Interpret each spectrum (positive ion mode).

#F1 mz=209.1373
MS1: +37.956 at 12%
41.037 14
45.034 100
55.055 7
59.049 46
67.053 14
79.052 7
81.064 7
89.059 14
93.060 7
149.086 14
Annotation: [M+H]+ of C9H20O5; best candidate, uncertain: COCCOCCOCCOCCO. (p = 0.52). RT 0.7 min.
Possible structures for C9H20O5 [M+H]+ (probability): COCCOCCOCCOCCO, p=52%; none of these, p=48%
Peak formulas, by exact mass: 89.059: C4H9O2+ (loss of C5H12O3); 67.053: C5H7+ (loss of C4H14O5); 59.049: C3H7O+ (loss of C6H14O4); 55.055: C4H7+ (loss of C5H14O5); 45.034: C2H5O+ (loss of C7H16O4); 41.037: C3H5+ (loss of C6H16O5)

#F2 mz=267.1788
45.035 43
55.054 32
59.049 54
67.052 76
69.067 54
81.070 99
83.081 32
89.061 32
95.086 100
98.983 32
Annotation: Low-mass fragments fit 95.086 C7H11+, 59.049 C3H7O+, 55.054 C4H7+. The spectrum may be mixed. RT 0.7 min.

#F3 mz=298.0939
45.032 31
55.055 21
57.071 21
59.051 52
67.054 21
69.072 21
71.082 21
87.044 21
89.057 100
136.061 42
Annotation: Low-mass fragments fit 87.044 C4H7O2+, 57.071 C4H9+, 55.055 C4H7+, 45.032 C2H5O+. The spectrum may be mixed. RT 0.7 min.

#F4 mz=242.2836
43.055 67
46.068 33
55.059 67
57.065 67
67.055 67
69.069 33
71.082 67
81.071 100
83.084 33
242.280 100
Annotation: Tentative composition C16H36N+. RT 0.8 min.

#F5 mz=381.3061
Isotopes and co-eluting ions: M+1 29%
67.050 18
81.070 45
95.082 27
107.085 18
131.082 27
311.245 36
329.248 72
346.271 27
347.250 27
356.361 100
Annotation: Losses from the precursor: H2O + NH3 to 346.271. RT 0.8 min.

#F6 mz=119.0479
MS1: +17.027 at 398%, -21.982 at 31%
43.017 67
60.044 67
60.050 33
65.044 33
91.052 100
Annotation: Ion formula C8H7O+; adduct and structure open. Possibly formed in the source. RT 0.8 min.

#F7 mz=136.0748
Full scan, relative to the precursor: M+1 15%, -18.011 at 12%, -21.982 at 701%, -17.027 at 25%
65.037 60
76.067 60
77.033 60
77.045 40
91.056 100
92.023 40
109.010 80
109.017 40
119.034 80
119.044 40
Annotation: Tentative composition C8H10NO+. A better scan would help confirm this. Some main peaks are unassigned, so the spectrum may be mixed. RT 0.8 min.

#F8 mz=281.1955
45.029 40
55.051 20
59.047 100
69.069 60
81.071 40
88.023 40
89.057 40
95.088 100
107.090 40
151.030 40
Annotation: Low-mass fragments fit 81.071 C6H9+, 69.069 C5H9+. RT 0.8 min.

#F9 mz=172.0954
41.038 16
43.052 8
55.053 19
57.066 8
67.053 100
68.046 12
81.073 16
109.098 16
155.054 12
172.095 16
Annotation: Low-mass fragments fit 55.053 C4H7+, 41.038 C3H5+. Formula candidates: C8H14NO3+, score 0.34. The spectrum may be mixed. RT 0.8 min.

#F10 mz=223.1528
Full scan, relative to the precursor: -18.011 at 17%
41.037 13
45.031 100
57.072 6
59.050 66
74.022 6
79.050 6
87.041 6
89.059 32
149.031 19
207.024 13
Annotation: C10H23O5+; most likely C10H22O5 as [M+H]+. No structure assigned. Some main peaks are unassigned, so the spectrum may be mixed. RT 0.8 min.

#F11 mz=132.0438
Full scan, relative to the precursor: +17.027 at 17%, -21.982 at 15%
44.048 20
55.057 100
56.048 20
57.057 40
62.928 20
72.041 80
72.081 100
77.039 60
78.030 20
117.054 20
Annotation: Ion formula C8H6NO+; adduct and structure open. Another ion of the same compound would help confirm this. Some main peaks are unassigned, so the spectrum may be mixed. RT 0.8 min.

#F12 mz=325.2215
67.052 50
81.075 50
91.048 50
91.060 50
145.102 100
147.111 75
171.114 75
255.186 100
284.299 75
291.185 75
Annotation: Tentative composition C15H33O7+. The call may need more than this one scan. Some main peaks are unassigned, so the spectrum may be mixed. The spectrum may be mixed. RT 0.8 min.

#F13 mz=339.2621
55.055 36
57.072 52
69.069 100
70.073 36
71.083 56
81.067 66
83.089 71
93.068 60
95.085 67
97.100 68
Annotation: Low-mass fragments fit 97.100 C7H13+, 69.069 C5H9+, 55.055 C4H7+. The spectrum may be mixed. RT 0.8 min.

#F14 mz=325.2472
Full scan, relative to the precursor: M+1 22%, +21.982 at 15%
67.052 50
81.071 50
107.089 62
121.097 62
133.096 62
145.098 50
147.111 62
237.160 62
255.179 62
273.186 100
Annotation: Tentative composition C18H33N2O3+. The call may need more than this one scan. RT 0.8 min.

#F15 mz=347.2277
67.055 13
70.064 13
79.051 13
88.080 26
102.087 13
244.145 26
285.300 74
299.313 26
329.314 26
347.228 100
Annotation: Low-mass fragments fit 70.064 C4H8N+, 67.055 C5H7+. Commonly read as 70.064 (proline immonium), though other structures fit. The spectrum may be mixed. RT 0.8 min.

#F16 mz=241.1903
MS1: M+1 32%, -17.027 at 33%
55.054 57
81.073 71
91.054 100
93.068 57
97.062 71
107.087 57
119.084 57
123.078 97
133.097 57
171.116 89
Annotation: Low-mass fragments fit 55.054 C4H7+. RT 0.8 min.

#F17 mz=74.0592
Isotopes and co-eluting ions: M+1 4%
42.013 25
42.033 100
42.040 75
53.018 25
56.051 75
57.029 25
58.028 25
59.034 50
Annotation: C3H8NO+; most likely C3H7NO as [M+H]+. No structure assigned. (p = 0.76). RT 0.9 min.
Possible structures for C3H7NO [M+H]+ (probability): Dimethylformamide, CN(C)C=O, p=12%; N-Methylacetamide, CNC(C)=O, p=4%; none of these, p=84%
Peak formulas, by exact mass: 58.028: C2H4NO+ (loss of CH4); 56.051: C3H6N+ (loss of H2O); 42.033: C2H4N+ (loss of CH4O)

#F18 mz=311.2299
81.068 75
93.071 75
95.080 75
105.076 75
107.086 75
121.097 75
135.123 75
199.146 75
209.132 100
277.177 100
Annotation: Low-mass fragments fit 107.086 C8H11+, 93.071 C7H9+. Formula candidates: C17H31N2O3+, score 0.35. The spectrum may be mixed. RT 0.9 min.

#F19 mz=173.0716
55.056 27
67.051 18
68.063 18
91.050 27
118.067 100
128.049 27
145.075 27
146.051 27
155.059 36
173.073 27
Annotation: Tentative composition C10H9N2O+. The call may need more than this one scan. Some main peaks are unassigned, so the spectrum may be mixed. RT 0.9 min.

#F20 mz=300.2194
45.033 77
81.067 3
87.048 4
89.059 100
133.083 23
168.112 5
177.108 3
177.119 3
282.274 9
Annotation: Low-mass fragments fit 89.059 C4H9O2+, 45.033 C2H5O+. Commonly read as 89.059 (polyethylene glycol unit), though other structures fit. RT 0.9 min.

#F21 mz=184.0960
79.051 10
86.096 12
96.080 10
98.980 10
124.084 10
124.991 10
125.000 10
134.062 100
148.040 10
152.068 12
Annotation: Tentative composition C9H14NO3+. Some main peaks are unassigned, so the spectrum may be mixed. The spectrum may be mixed. RT 0.9 min.

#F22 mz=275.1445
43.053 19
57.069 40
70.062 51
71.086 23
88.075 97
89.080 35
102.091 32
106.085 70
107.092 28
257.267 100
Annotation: Low-mass fragments fit 106.085 C4H12NO2+, 88.075 C4H10NO+, 71.086 C5H11+, 57.069 C4H9+, 43.053 C3H7+. The spectrum may be mixed. RT 0.9 min.

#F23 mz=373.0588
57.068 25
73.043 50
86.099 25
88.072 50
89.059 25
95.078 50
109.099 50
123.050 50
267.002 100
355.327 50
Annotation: Low-mass fragments fit 89.059 C4H9O2+. Commonly read as 89.059 (polyethylene glycol unit), though other structures fit. The spectrum may be mixed. RT 0.9 min.

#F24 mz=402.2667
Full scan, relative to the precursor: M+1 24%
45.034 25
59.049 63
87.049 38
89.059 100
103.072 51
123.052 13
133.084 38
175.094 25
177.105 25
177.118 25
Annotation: Tentative composition C17H40NO9+. A better scan would help confirm this. (p = 0.72). RT 0.9 min.
Possible structures for C17H36O9 [M+NH4]+ (probability): COCCOCCOCCOCCOCCOCCOCCOCCO, p=27%; none of these, p=73%
Peak formulas, by exact mass: 133.084: C6H13O3+; 89.059: C4H9O2+; 59.049: C3H7O+; 45.034: C2H5O+

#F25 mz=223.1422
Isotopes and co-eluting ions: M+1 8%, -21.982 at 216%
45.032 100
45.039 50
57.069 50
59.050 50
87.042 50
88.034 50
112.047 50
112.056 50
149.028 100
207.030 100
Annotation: Tentative composition C10H20N2NaO2+. Another ion of the same compound would help confirm this. Some main peaks are unassigned, so the spectrum may be mixed. RT 1.0 min.

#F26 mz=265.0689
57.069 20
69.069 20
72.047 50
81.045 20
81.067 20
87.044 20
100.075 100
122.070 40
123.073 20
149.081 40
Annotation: Ion formula C12H10N4NaO2+; adduct and structure open. Another ion of the same compound would help confirm this. The spectrum may be mixed. RT 1.0 min.

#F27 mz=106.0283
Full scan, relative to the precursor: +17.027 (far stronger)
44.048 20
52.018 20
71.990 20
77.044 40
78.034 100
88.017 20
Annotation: Tentative composition C6H4NO+. Another ion of the same compound would help confirm this. (p = 0.87). RT 1.0 min.
Peak formulas, by exact mass: 78.034: C5H4N+ (loss of CO); 52.018: C3H2N+ (loss of C3H2O)

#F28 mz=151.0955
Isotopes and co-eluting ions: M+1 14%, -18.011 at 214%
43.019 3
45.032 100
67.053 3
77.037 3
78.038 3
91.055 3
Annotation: Likely Triethylene glycol, OCCOCCOCCO (C6H14O4, [M+H]+). Class: Organooxygen compounds. (p = 0.75). RT 1.0 min.
Possible structures for C6H14O4 [M+H]+ (probability): Triethylene glycol, OCCOCCOCCO, p=75%; none of these, p=25%
Peak formulas, by exact mass: 45.032: C2H5O+ (loss of C4H10O3)

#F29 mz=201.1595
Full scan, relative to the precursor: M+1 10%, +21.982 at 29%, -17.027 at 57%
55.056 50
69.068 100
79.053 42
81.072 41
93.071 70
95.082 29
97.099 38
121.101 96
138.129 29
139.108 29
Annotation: Tentative composition C10H21N2O2+. Another ion of the same compound would help confirm this. RT 1.0 min.

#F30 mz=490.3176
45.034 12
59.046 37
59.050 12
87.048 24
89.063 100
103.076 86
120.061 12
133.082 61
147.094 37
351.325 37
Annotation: Ion formula C21H48NO11+; adduct and structure open. A better scan would help confirm this. Some main peaks are unassigned, so the spectrum may be mixed. RT 1.1 min.

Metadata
Species: Homo sapiens
Instrument: ABI Sciex 6600 TripleTOF
Run details: strain: PLC/PRF/5 (PLC) hepatocellular carcinoma cell line; genotype: circLARP2 knockout; material: Cultured cells; chromatography: HILIC; ACQUITY UPLC BEH Amide (100 x 2.1mm,1.7um)
Study: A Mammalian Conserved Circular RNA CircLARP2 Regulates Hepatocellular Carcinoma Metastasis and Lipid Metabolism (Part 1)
